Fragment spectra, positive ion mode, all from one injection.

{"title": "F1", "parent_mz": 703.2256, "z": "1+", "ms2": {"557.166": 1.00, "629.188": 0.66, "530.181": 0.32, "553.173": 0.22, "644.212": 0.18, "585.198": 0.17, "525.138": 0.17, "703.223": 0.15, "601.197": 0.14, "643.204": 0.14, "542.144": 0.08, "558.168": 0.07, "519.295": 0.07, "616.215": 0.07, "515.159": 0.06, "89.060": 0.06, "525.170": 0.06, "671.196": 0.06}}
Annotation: Precursor loses C2H4O2 to 643.204, C6H10O4 to 557.166. Small ions: 89.060 C4H9O2+. Formula: undetermined. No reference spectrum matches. Retention 3.7 min.

{"title": "F2", "parent_mz": 731.3289, "z": "1+", "ms2": {"635.249": [1.00, "C36H35N4O7+"], "731.328": [0.55, "precursor"], "699.302": [0.49, "C38H43N4O9+"], "667.276": [0.45, "C37H39N4O8+"], "580.266": 0.11, "636.254": 0.11, "579.256": 0.11, "639.277": [0.09, "C36H39N4O7+"], "649.260": 0.08, "551.260": 0.07, "668.277": 0.06, "607.252": [0.06, "C34H39O10+"], "575.232": [0.05, "C27H35N4O10+"], "611.285": 0.04, "435.144": 0.04, "605.255": 0.03, "434.204": 0.03, "699.263": 0.03}}
Annotation: Ion C39H47N4O10+, likely [M+H]+ of C39H46N4O10; structure open. (p = 0.81). Retention 3.7 min.

{"title": "F3", "parent_mz": 545.2366, "z": "1+", "ms2": {"83.049": [1.00, "C5H7O+"], "55.054": [0.81, "C4H7+"], "99.080": [0.55, "C6H11O+"], "71.085": [0.38, "C5H11+"], "43.054": [0.31, "C3H7+"], "209.115": [0.28, "C10H18NaO3+"], "209.081": [0.07, "C11H13O4+"], "445.176": 0.07, "133.065": [0.07, "C9H9O+"], "123.039": 0.05, "83.094": 0.04, "99.043": 0.04, "147.043": 0.04, "217.089": 0.04, "84.054": 0.03, "247.097": 0.03, "106.074": 0.03, "64.977": 0.03}}
Annotation: [M+Na]+ of C27H38O10; best candidate, uncertain: Neohelmanthicin C, CC=C(C)C(=O)OC(c1cc(OC)c2c(c1)OCO2)C(C)OC(=O)C(C)(O)C(C)OC(=O)CCCCC. (p = 0.58). Retention 3.7 min.
Possible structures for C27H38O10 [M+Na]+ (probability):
- Neohelmanthicin C, CC=C(C)C(=O)OC(c1cc(OC)c2c(c1)OCO2)C(C)OC(=O)C(C)(O)C(C)OC(=O)CCCCC (0.58)
- something else (0.42)

{"title": "F4", "parent_mz": 423.2018, "z": "1+", "ms2": {"43.054": [1.00, "C3H7+"], "71.085": [0.41, "C5H11+"], "99.080": [0.33, "C6H11O+"], "137.059": [0.12, "C8H9O2+"], "133.065": [0.09, "C9H9O+"], "90.046": 0.08, "41.038": [0.05, "C3H5+"], "189.092": [0.04, "C12H13O2+"], "117.092": 0.04, "93.069": [0.04, "C7H9+"], "43.017": [0.04, "C2H3O+"], "109.065": 0.04, "191.068": 0.04, "120.057": 0.03, "179.071": 0.03, "72.012": 0.03, "67.055": 0.03, "167.070": 0.03}}
Annotation: Ion formula probably C22H31O8+. A better scan would help confirm this. (p = 0.74). Retention 3.7 min.

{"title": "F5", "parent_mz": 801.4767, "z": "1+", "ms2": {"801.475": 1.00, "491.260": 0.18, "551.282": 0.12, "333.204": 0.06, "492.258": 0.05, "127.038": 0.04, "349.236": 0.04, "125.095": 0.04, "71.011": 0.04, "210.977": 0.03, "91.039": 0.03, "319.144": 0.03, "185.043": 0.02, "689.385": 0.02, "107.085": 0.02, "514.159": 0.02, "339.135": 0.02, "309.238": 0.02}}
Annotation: Small ions: 91.039 C3H7O3+, 71.011 C3H3O2+. Formula: undetermined. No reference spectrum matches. Retention 3.8 min.

{"title": "F6", "parent_mz": 477.2483, "z": "1+", "ms2": {"189.090": [1.00, "C12H13O2+"], "143.085": [0.66, "C11H11+"], "161.095": [0.48, "C11H13O+"], "251.089": [0.46, "C13H15O5+"], "57.071": [0.45, "C4H9+"], "231.103": 0.41, "349.163": [0.40, "C19H25O6+"], "119.089": 0.30, "99.080": [0.30, "C6H11O+"], "71.084": [0.27, "C5H11+"], "215.110": 0.27, "277.106": [0.26, "C15H17O5+"], "172.084": 0.25, "171.078": 0.24, "173.096": [0.23, "C12H13O+"], "213.091": [0.19, "C14H13O2+"], "205.083": 0.17, "91.055": [0.15, "C7H7+"]}}
Annotation: Ion formula probably C26H37O8+. May be an in-source fragment. (p = 0.66). Retention 3.8 min.

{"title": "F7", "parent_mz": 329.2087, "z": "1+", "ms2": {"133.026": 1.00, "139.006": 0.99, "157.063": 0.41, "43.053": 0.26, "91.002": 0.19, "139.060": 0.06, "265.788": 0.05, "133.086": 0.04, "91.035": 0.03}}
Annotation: Ion formula probably C19H30NaO3+. Much of the strong signal is not assigned to this ion. Retention 3.9 min.

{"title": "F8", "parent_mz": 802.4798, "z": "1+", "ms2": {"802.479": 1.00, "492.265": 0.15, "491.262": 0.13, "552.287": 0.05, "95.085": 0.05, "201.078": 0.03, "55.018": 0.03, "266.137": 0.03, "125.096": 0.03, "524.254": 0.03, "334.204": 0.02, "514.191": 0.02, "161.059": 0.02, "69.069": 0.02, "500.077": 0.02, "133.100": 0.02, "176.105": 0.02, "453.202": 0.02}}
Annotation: Small ions: 95.085 C7H11+, 69.069 C5H9+, 55.018 C3H3O+. Formula: undetermined. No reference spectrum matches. Retention 3.9 min.

{"title": "F9", "parent_mz": 587.2862, "z": "1+", "ms2": {"543.296": [1.00, "C32H39N4O4+"], "346.190": [0.61, "C22H24N3O+"], "587.284": [0.52, "precursor"], "569.276": [0.38, "C33H37N4O5+"], "511.268": [0.30, "C31H35N4O3+"], "390.180": [0.25, "C23H24N3O3+"], "544.296": 0.17, "224.132": 0.11, "374.147": 0.10, "555.264": 0.09, "570.283": 0.06, "479.245": 0.06, "525.247": [0.05, "C31H33N4O4+"], "361.211": [0.04, "C20H29N2O4+"], "511.654": 0.04, "537.246": 0.04, "406.213": 0.04, "545.242": 0.04}}
Annotation: Ion C33H39N4O6+, likely [M+H]+ of C33H38N4O6; structure open. (p = 0.83). Retention 4.0 min.

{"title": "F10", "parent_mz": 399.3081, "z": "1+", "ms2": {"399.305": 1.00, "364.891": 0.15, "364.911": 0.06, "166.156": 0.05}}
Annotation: The ion is C21H44NaO5+. Another ion of the same compound would help confirm this. Retention 4.1 min.

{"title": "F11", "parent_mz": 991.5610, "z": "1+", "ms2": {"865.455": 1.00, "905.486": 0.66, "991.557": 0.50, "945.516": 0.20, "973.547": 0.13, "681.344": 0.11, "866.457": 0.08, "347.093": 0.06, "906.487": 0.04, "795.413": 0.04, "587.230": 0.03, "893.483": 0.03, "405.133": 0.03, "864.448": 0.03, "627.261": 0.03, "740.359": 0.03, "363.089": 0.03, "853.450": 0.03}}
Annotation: Precursor loses H2O to 973.547, C2H6O to 945.516. Formula: undetermined. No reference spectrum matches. Retention 4.2 min.

{"title": "F12", "parent_mz": 491.2647, "z": "1+", "ms2": {"43.017": [1.00, "C2H3O+"], "161.093": 0.58, "170.073": [0.54, "C12H10O+•"], "172.087": [0.54, "C12H12O+•"], "57.069": [0.51, "C4H9+"], "171.081": [0.49, "C12H11O+"], "189.091": [0.47, "C12H13O2+"], "121.063": [0.34, "C8H9O+"], "213.089": 0.33, "145.099": 0.33, "43.053": [0.33, "C3H7+"], "81.068": [0.29, "C6H9+"], "199.074": [0.28, "C13H11O2+"], "215.101": 0.25, "109.063": 0.19, "198.064": 0.19, "119.082": 0.17, "203.104": 0.16}}
Annotation: The ion is C27H39O8+. A better scan would help confirm this. (p = 0.91). Retention 4.3 min.

{"title": "F13", "parent_mz": 551.2856, "z": "1+", "ms2": {"491.264": [1.00, "C27H39O8+"], "143.086": [0.77, "C11H11+"], "217.086": [0.73, "C13H13O3+"], "189.091": [0.68, "C12H13O2+"], "231.102": [0.65, "C14H15O3+"], "161.095": [0.64, "C11H13O+"], "277.105": [0.64, "C15H17O5+"], "377.196": [0.57, "C21H29O6+"], "199.076": [0.53, "C13H11O2+"], "205.085": [0.53, "C12H13O3+"], "259.096": [0.52, "C15H15O4+"], "347.149": [0.40, "C19H23O6+"], "127.111": [0.36, "C8H15O+"], "365.156": [0.32, "C19H25O7+"], "189.123": 0.30, "260.100": 0.28, "259.134": [0.27, "C16H19O3+"], "336.256": 0.25}}
Annotation: Ion formula probably C29H43O10+. (p = 0.78). Retention 4.3 min.

{"title": "F14", "parent_mz": 485.1131, "z": "1+", "ms2": {"210.031": 1.00, "165.087": 0.94, "267.016": 0.64, "179.080": 0.59, "75.042": 0.52, "209.027": [0.46, "C10H9O3S+"], "283.048": 0.36, "155.010": 0.28, "208.032": 0.26, "285.045": 0.24, "268.015": 0.20, "213.010": 0.20, "211.246": 0.18, "467.345": 0.18, "55.016": [0.17, "CH4NaO+"], "225.999": 0.14, "165.114": [0.14, "C10H15NO+•"], "227.191": 0.09}}
Annotation: Ion formula probably C23H21F3N2NaO3S+. Another ion of the same compound would help confirm this. (p = 0.74). Retention 4.4 min.

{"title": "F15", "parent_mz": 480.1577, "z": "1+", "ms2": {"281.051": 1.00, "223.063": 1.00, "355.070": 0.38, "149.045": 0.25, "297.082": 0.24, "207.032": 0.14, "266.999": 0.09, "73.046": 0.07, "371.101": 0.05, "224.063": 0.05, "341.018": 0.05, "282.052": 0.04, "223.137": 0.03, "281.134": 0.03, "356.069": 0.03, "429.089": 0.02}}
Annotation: Formula: undetermined. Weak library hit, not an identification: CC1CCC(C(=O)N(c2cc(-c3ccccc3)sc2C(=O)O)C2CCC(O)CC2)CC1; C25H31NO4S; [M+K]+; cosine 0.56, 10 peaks. Retention 4.4 min.

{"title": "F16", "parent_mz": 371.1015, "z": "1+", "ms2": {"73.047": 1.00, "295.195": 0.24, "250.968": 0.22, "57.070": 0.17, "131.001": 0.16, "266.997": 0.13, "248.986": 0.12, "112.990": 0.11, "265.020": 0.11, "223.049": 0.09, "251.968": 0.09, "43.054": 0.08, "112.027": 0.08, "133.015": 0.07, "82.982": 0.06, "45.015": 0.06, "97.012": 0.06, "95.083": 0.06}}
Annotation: Reads as metal adduct ion. (p = 0.90). Retention 4.4 min.

{"title": "F17", "parent_mz": 687.3353, "z": "1+", "ms2": {"687.336": [1.00, "precursor"], "627.314": 0.29, "527.262": 0.21, "483.200": [0.08, "C25H32NaO8+"], "587.282": 0.07, "575.507": 0.06, "231.101": [0.06, "C14H15O3+"], "383.147": 0.05, "401.157": 0.05, "337.177": 0.05, "237.089": 0.05, "277.108": [0.04, "C15H17O5+"], "355.151": 0.03, "189.091": [0.03, "C12H13O2+"], "83.049": [0.03, "C5H7O+"], "490.196": 0.02, "483.273": 0.02, "528.267": 0.02}}
Annotation: Tentatively CC=C(C)C(=O)OC1C(C)=C2C(C1OC(=O)CCCCCCC)C(C)(OC(C)=O)CC(OC(=O)C(C)CC)C1(O)C2OC(=O)C1(C)O or a related isomer (C35H52O12, [M+Na]+). Likely class: Carboxylic acids and derivatives. (p = 0.51). Retention 4.5 min.
Possible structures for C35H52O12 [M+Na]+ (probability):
- CC=C(C)C(=O)OC1C(C)=C2C(C1OC(=O)CCCCCCC)C(C)(OC(C)=O)CC(OC(=O)C(C)CC)C1(O)C2OC(=O)C1(C)O (0.22)
- CC=C(C)C(=O)OC1C(C)=C2C(C1OC(=O)CCCC(C)CC)C(C)(OC(C)=O)CC(OC(=O)C(C)CC)C1(O)C2OC(=O)C1(C)O (0.07)
- CC=C(C)C(=O)OC1C(C)=C2C(C1OC(=O)CCCCC(C)C)C(C)(OC(C)=O)CC(OC(=O)C(C)CC)C1(O)C2OC(=O)C1(C)O (0.03)
- something else (0.68)

{"title": "F18", "parent_mz": 573.2678, "z": "1+", "ms2": {"83.049": [1.00, "C5H7O+ from *C(=O)C(C)=CC"], "55.054": [0.82, "C4H7+"], "57.069": [0.45, "C4H9+"], "127.112": [0.23, "C8H15O+ from *C(=O)CCCCCCC"], "67.053": [0.15, "C5H7+"], "237.144": 0.14, "161.055": 0.12, "111.115": 0.12, "281.156": 0.12, "82.072": 0.12, "473.216": 0.10, "69.070": [0.09, "C5H9+"], "133.064": [0.08, "C9H9O+"], "84.051": 0.07, "223.147": [0.07, "C17H19+"], "145.122": [0.06, "C8H17O2+ from *OC(=O)CCCCCCC"], "147.046": 0.06, "109.099": 0.04}}
Annotation: [M+Na]+ of C29H42O10, probably Neohelmanthicin B, CC=C(C)C(=O)OC(c1cc(OC)c2c(c1)OCO2)C(C)OC(=O)C(C)(O)C(C)OC(=O)CCCCCCC. (p = 0.74). Retention 4.5 min.
Possible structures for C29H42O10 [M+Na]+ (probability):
- Neohelmanthicin B, CC=C(C)C(=O)OC(c1cc(OC)c2c(c1)OCO2)C(C)OC(=O)C(C)(O)C(C)OC(=O)CCCCCCC (0.74)
- something else (0.26)

{"title": "F19", "parent_mz": 691.2751, "z": "1+", "ms2": {"660.254": [1.00, "C36H37N4NaO7+•"], "659.246": [0.47, "C36H36N4NaO7+"], "573.211": 0.44, "600.233": 0.43, "601.243": 0.31, "513.190": 0.27, "661.258": 0.13, "555.202": 0.09, "599.224": 0.09, "574.212": 0.09, "642.240": 0.07, "556.206": 0.07, "643.253": [0.07, "C36H36N4NaO6+"], "627.223": 0.07, "628.229": 0.06, "611.227": 0.06, "641.243": 0.06, "627.248": 0.06}}
Annotation: Ion C37H40N4NaO8+, likely [M+Na]+ of C37H40N4O8; structure open. Another ion of the same compound would help confirm this. (p = 0.75). Retention 4.6 min.

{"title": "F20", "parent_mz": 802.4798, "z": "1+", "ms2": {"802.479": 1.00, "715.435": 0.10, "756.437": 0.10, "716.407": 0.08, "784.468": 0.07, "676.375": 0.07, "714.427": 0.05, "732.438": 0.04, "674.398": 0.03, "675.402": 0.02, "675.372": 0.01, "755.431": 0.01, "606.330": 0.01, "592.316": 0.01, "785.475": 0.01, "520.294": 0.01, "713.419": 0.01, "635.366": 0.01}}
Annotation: Precursor loses H2O to 784.468, C2H6O to 756.437. Formula: undetermined. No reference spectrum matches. Retention 4.6 min.

{"title": "F21", "parent_mz": 669.2928, "z": "1+", "ms2": {"669.292": [1.00, "precursor"], "637.265": [0.57, "C36H37N4O7+"], "619.253": [0.19, "C36H35N4O6+"], "587.229": [0.05, "C35H31N4O5+"], "499.213": [0.05, "C31H31O6+"], "638.268": 0.03, "645.885": 0.02, "527.206": [0.02, "C32H31O7+"], "638.022": 0.02, "564.275": 0.02, "489.292": 0.02, "492.262": 0.02, "543.244": 0.01, "352.246": 0.01, "665.034": 0.01, "503.210": 0.01}}
Annotation: Ion formula probably C37H41N4O8+. (p = 0.64). Retention 4.6 min.

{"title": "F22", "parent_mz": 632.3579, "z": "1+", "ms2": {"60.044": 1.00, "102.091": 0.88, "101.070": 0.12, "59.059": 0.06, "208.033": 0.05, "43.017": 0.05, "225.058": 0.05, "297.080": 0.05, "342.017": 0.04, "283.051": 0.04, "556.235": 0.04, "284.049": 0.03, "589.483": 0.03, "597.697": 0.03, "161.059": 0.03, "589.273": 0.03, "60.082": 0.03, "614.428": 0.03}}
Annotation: Small ions: 101.070 C4H9N2O+, 60.044 C2H6NO+, 43.017 C2H3O+. Formula: undetermined. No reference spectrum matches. Retention 4.9 min.

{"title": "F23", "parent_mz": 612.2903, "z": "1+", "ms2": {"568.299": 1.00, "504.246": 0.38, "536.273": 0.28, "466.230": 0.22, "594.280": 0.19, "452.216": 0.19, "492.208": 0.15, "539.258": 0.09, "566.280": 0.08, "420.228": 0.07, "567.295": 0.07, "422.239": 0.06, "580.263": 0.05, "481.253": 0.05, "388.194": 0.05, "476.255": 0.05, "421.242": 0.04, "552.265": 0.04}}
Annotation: Ion formula probably C35H39N4O6+. What was isolated is the M+1 isotope of that ion. Retention 4.9 min.

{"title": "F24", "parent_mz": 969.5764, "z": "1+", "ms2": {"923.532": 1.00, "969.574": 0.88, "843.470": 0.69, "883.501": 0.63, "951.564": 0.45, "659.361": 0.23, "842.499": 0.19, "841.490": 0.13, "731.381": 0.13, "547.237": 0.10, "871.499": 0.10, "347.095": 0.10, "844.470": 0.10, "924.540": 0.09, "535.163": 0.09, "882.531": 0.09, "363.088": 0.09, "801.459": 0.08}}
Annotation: Precursor loses H2O to 951.564, C2H6O to 923.532. Formula: undetermined. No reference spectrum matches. Retention 4.9 min.

{"title": "F25", "parent_mz": 585.4519, "z": "1+", "ms2": {"109.100": [1.00, "C8H13+"], "81.069": [0.89, "C6H9+"], "95.085": [0.86, "C7H11+"], "67.053": [0.72, "C5H7+"], "69.070": [0.65, "C5H9+"], "135.115": 0.62, "131.084": 0.60, "121.101": [0.59, "C9H13+"], "145.100": [0.55, "C11H13+"], "91.053": [0.53, "C7H7+"], "93.069": [0.46, "C7H9+"], "55.054": [0.44, "C4H7+"], "107.084": [0.43, "C8H11+"], "159.117": [0.39, "C12H15+"], "43.053": [0.39, "C3H7+"], "147.115": [0.38, "C11H15+"], "111.082": 0.38, "119.085": [0.37, "C9H11+"]}}
Annotation: Ion formula probably C37H61O5+. Retention 5.0 min.

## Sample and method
Organism: Thapsia garganica
Preparation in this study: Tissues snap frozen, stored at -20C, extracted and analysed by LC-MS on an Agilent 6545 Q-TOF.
Dataset: Thapsia Chemical Defense
Keywords: Thapsia, Chemical defense, Thapsigargin, Nortrilobolide
